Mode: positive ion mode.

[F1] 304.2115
* 95.085/8 "C7H11+"
* 113.060/42 "C6H9O2+"
* 185.117/100 "C10H17O3+"
* 186.121/6
* 304.212/38 "C15H30NO5+ precursor"
Likely formula C15H26O5 ([M+NH4]+, ion C15H30NO5+). Elutes at 2.0 min.

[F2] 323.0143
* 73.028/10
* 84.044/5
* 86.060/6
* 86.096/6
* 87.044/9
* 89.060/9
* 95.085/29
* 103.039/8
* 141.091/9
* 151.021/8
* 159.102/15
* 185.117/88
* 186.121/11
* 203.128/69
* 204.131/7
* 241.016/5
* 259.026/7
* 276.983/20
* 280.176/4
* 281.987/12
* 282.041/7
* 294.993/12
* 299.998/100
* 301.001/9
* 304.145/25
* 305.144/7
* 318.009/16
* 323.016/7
By mass alone: 103.039 C4H7O3+, 95.085 C7H11+, 89.060 C4H9O2+, 87.044 C4H7O2+, 86.096 C5H12N+, 86.060 C4H8NO+, 73.028 C3H5O2+. Elutes at 2.0 min.

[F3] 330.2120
* 87.044/100 "C4H7O2+"
* 89.060/21 "C4H9O2+"
* 90.063/5
* 131.070/6 "C6H11O3+"
* 133.086/9
* 175.096/28 "C8H15O4+"
* 233.010/6
* 263.149/9 "C12H23O6+ (CH9NO2 lost)"
* 284.178/5
* 284.990/7
* 289.037/5
* 308.006/11
Tentative composition C13H32NO8+. Another ion of the same compound would help confirm this. Elutes at 2.0 min.

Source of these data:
Source given for the study: built environment
Mass spectrometer: Q Exactive
Study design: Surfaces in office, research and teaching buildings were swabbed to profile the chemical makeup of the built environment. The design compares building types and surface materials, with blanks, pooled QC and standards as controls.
Run details: extract: 50% ethanol; material: linoleum surface swab; method: C18 positive ESI Q Exactive Plus; surface location: elevatorFloor; setting: research building
Project: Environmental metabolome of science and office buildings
Tags: built environment
